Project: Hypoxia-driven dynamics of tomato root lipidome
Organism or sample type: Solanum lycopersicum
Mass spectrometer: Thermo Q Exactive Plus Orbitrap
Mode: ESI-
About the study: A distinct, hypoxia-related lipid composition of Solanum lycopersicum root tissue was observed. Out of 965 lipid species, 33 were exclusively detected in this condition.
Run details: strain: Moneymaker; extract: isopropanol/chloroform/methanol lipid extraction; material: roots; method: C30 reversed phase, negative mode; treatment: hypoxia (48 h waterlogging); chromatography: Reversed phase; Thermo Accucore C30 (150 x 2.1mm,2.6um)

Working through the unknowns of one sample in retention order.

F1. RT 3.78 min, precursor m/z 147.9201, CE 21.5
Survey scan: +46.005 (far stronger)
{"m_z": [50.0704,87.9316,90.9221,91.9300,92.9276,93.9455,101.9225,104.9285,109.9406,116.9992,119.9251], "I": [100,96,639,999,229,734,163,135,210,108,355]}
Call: Likely inorganic or metal-containing ion. Confidence 0.80.

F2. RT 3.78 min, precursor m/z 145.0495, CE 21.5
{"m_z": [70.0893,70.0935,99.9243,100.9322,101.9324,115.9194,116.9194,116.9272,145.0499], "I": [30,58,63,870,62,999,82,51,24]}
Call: Likely inorganic or metal-containing ion. Confidence 0.80. The spectrum may be mixed.

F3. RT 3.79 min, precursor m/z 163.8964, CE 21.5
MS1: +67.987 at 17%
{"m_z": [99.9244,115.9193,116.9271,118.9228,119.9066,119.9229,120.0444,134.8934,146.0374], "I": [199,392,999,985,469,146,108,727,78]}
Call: Likely inorganic or metal-containing ion. Confidence 0.80.

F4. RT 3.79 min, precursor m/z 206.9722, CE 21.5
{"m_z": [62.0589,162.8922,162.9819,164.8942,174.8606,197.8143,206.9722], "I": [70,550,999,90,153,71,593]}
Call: Likely inorganic or metal-containing ion. Confidence 0.80. The spectrum may be mixed.

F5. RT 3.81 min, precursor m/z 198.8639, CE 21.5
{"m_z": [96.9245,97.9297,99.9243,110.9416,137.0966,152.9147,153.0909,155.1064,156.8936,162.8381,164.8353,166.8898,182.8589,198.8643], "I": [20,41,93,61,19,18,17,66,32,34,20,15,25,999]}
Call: Likely inorganic or metal-containing ion. Confidence 0.80. The spectrum may be mixed.

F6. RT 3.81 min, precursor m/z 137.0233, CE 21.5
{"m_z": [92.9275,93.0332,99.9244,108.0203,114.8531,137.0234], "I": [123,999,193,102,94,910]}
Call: Precursor loses CO2 to 93.0332. No confident formula. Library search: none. The spectrum may be mixed.

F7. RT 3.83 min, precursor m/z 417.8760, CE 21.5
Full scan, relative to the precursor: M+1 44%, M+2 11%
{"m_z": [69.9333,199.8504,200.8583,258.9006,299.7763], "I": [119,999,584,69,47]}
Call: Likely inorganic or metal-containing ion. Confidence 0.80.

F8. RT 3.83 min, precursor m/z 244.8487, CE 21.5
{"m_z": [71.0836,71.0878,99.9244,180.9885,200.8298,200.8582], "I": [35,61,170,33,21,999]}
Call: Likely inorganic or metal-containing ion. This scan alone may not settle the call. Confidence 0.78.

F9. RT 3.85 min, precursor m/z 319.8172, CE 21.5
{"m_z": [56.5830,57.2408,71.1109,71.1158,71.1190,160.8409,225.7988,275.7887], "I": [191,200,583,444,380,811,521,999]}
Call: Likely inorganic or metal-containing ion. This scan alone may not settle the call. Confidence 0.78.

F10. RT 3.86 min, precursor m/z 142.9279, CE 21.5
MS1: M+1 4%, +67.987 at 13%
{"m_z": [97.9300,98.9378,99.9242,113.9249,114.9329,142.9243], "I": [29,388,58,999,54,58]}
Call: Likely inorganic or metal-containing ion. Confidence 0.80.

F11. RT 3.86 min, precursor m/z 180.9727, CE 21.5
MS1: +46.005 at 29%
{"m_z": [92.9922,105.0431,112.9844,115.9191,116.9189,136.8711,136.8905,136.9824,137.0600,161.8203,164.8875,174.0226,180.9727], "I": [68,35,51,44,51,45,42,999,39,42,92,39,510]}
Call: Likely inorganic or metal-containing ion. Confidence 0.80.

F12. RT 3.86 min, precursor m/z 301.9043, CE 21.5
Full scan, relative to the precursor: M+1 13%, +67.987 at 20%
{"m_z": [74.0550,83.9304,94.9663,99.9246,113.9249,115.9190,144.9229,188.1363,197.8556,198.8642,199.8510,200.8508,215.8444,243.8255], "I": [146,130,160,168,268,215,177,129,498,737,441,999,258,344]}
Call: Likely inorganic or metal-containing ion. Confidence 0.80.

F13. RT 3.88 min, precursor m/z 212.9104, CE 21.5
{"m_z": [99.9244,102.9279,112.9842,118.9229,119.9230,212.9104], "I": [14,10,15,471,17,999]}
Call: Likely inorganic or metal-containing ion. Confidence 0.80.

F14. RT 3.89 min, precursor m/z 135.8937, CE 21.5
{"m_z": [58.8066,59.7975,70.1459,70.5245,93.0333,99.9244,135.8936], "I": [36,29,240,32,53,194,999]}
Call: Likely inorganic or metal-containing ion. This scan alone may not settle the call. Confidence 0.78.

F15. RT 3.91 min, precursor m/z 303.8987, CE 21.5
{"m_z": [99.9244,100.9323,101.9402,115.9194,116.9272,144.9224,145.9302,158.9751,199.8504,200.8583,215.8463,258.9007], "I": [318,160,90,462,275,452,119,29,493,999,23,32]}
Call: Likely inorganic or metal-containing ion. Confidence 0.80.
